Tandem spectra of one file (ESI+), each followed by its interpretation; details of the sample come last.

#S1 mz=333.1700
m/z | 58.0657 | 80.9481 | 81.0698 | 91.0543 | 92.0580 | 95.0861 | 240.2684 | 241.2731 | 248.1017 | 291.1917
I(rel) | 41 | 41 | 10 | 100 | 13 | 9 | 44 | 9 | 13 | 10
Tentative composition C19H25O5+. A better scan would help confirm this. Observed at 266 s.

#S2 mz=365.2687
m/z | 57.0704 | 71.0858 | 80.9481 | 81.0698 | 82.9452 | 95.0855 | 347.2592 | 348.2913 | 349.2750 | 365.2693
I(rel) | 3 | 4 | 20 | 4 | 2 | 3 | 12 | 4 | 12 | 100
Tentative composition C22H37O4+. Observed at 268 s.

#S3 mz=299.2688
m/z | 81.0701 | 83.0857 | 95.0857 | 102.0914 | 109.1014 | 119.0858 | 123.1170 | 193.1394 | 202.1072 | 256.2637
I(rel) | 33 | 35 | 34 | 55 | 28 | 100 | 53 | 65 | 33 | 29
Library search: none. Formula: undetermined. Mass differences fit HNCO to 256.2637. Low-mass fragments fit 123.1170 C9H15+, 109.1014 C8H13+, 95.0857 C7H11+, 83.0857 C6H11+, 81.0701 C6H9+. Observed at 271 s.

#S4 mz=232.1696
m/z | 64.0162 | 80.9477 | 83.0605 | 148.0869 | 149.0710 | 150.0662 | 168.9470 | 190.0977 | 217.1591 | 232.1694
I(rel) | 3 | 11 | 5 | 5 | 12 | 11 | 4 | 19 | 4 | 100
Tentative composition C15H22NO+. A better scan would help confirm this. Observed at 291 s.

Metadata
Source given for the study: environmental samples
MS platform: Q Exactive
Preparation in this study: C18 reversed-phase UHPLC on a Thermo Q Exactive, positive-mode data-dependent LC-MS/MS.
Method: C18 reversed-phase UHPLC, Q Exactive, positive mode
Title: EMP 500 Metabolomics
Keywords: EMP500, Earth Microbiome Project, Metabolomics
